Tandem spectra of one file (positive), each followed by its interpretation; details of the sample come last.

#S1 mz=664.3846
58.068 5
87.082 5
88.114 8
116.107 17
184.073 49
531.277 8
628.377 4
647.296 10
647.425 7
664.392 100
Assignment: No confident formula. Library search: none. RT = 169 s

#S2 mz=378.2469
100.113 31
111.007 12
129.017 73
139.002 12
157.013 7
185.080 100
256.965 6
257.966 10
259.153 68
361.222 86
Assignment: [M+NH4]+ of C18H32O7; best candidate, uncertain: Tributyl citrate, CCCCOC(=O)CC(O)(CC(=O)OCCCC)C(=O)OCCCC. Class: Carboxylic acids and derivatives. RT = 68 s.
Peak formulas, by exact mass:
111.007 C5H3O3+
157.013 C6H5O5+
185.080 C9H13O4+ (C9H23NO3 lost)
259.153 C13H23O5+ (C5H13NO2 lost)
361.222 C18H33O7+ (NH3 lost)
Possible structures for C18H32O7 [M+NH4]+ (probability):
Tributyl citrate, CCCCOC(=O)CC(O)(CC(=O)OCCCC)C(=O)OCCCC 70%
dibutyl 2-(1-butylperoxyethenyl)-2-hydroxybutanedioate, C=C(OOCCCC)C(O)(CC(=O)OCCCC)C(=O)OCCCC 8%
tris(2-methylpropyl) 2-hydroxypropane-1,2,3-tricarboxylate, CC(C)COC(=O)CC(O)(CC(=O)OCC(C)C)C(=O)OCC(C)C 7%
CCCCOC(=O)CC(O)(CC(=O)OCC(C)C)C(=O)OCCCC 4%
tributyl 1-hydroxypropane-1,2,3-tricarboxylate, CCCCOC(=O)CC(C(=O)OCCCC)C(O)C(=O)OCCCC 3%
not listed 8%

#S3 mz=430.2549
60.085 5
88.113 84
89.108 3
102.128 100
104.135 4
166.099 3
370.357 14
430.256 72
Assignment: Fragments with one fitting formula: 102.128 C6H16N+, 88.113 C5H14N+. No confident formula. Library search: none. RT = 666 s

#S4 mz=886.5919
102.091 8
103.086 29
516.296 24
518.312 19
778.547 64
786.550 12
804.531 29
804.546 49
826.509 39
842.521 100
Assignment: Fragments with one fitting formula: 103.086 C4H11N2O+. No confident formula. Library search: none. RT = 341 s

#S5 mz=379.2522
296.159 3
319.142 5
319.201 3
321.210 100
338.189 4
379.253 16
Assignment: Formula candidates: C20H35N4OS+ (50% of fragment height). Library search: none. RT = 147 s

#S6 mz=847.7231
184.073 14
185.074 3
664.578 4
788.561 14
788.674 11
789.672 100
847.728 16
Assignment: Best ion formula, uncertain: C48H100N2O7P+. RT = 460 s.
Peak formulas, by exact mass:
184.073 C5H15NO4P+
789.672 C46H94O7P+ (C2H6N2 lost)
847.728 precursor

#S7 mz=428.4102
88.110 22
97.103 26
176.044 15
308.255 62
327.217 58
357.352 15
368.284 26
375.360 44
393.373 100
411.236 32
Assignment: Best ion formula, uncertain: C26H54NO3+. RT = 186 s

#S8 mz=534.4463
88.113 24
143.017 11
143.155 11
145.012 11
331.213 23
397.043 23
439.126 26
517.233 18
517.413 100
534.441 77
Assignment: Fragments with one fitting formula: 143.155 C8H19N2+, 88.113 C5H14N+. No confident formula. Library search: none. RT = 852 s

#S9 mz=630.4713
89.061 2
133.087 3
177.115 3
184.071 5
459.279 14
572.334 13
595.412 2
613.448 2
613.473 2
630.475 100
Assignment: Neutral losses: NH3 to 613.448. Fragments with one fitting formula: 133.087 C6H13O3+, 89.061 C4H9O2+. No confident formula. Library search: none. RT = 72 s

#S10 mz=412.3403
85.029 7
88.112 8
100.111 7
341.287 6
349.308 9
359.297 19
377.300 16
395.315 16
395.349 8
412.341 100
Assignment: Best ion formula, uncertain: C24H46NO4+. RT = 78 s.
Peak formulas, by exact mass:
85.029 C4H5O2+
88.112 C5H14N+
100.111 C6H14N+
349.308 C23H41O2+ (CH5NO2 lost)
359.297 C24H39O2+ (2 H2O + NH3 lost)
395.315 C24H43O4+ (NH3 lost)
412.341 precursor

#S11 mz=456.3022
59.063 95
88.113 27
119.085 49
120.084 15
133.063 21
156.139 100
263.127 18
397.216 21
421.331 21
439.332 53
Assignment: Fragments with one fitting formula: 156.139 C9H18NO+, 119.085 C9H11+, 88.113 C5H14N+. No confident formula. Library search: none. RT = 71 s

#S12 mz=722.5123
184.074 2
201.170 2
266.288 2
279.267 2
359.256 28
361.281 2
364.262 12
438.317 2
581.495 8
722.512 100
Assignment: Best ion formula, uncertain: C41H73NO7P+. This ion alone may not settle the call. RT = 377 s

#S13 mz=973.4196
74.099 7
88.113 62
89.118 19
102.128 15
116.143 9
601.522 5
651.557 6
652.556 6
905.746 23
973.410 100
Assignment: Fragments with one fitting formula: 116.143 C7H18N+, 102.128 C6H16N+, 88.113 C5H14N+. No confident formula. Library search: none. RT = 626 s

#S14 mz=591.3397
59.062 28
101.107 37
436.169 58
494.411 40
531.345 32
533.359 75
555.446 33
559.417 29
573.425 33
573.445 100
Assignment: Fragments with one fitting formula: 101.107 C5H13N2+. No confident formula. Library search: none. RT = 107 s

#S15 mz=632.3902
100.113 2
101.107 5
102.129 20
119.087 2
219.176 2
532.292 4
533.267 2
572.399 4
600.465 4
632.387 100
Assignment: Fragments with one fitting formula: 101.107 C5H13N2+, 100.113 C6H14N+. No confident formula. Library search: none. RT = 210 s

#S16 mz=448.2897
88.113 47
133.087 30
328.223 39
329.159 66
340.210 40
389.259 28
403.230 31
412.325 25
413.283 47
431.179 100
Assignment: Fragments with one fitting formula: 133.087 C6H13O3+, 88.113 C5H14N+. No confident formula. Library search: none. RT = 107 s

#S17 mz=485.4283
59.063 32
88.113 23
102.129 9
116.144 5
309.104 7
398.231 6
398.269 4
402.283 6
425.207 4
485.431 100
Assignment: Fragments with one fitting formula: 116.144 C7H18N+, 102.129 C6H16N+. No confident formula. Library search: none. RT = 974 s

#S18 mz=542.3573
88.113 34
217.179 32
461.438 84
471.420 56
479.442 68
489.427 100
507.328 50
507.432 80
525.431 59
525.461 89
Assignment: Fragments with one fitting formula: 88.113 C5H14N+. No confident formula. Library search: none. RT = 171 s

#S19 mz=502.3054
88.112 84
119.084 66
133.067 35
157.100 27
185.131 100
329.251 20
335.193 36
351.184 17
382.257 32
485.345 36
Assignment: Fragments with one fitting formula: 157.100 C12H13+, 88.112 C5H14N+. No confident formula. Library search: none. RT = 208 s

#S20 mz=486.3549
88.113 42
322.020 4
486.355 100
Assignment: Best ion formula, uncertain: C28H49NNaO4+. This ion alone may not settle the call. RT = 271 s.
Peak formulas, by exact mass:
88.113 C5H14N+
486.355 precursor

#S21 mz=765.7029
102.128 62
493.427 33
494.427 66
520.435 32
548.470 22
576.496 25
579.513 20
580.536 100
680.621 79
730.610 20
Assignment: Fragments with one fitting formula: 102.128 C6H16N+. No confident formula. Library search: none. RT = 566 s

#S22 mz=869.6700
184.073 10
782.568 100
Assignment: Best ion formula, uncertain: C49H94N2O8P+. RT = 354 s.
Peak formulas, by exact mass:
184.073 C5H15NO4P+
782.568 C44H81NO8P+ (C5H13N lost)

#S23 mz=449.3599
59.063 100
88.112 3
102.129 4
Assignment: Best ion formula, uncertain: C26H50NaO4+. This ion alone may not settle the call. RT = 778 s

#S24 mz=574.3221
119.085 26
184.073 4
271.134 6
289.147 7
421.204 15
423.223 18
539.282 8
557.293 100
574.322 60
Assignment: Fragments with one fitting formula: 119.085 C9H11+. Formula candidates: C28H48NO11+ (86% of fragment height). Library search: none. RT = 99 s

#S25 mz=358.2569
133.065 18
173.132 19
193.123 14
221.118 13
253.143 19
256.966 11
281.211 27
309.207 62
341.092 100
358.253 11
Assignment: Best ion formula, uncertain: C19H36NO5+. RT = 78 s

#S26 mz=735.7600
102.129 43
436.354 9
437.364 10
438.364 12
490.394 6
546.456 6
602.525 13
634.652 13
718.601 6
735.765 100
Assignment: Fragments with one fitting formula: 102.129 C6H16N+. No confident formula. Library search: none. RT = 537 s

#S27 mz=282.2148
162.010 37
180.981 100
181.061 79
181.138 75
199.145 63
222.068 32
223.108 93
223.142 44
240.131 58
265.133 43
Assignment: Neutral losses: C3H9N to 223.142. No confident formula. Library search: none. RT = 214 s

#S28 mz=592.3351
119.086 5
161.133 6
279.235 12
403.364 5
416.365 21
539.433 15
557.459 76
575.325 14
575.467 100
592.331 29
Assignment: Fragments with one fitting formula: 161.133 C12H17+, 119.086 C9H11+. No confident formula. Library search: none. RT = 181 s

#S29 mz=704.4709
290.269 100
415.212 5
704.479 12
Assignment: Formula candidates: C33H71NO12P+ (87% of fragment height). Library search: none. RT = 49 s

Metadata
Organism or sample type: Homo sapiens
This injection: method: reversed-phase LC-MS, positive mode, QTOF; clinical group: scleroderma, high risk, borderline pulmonary pressures; treatment: peak exercise; material: plasma
Title: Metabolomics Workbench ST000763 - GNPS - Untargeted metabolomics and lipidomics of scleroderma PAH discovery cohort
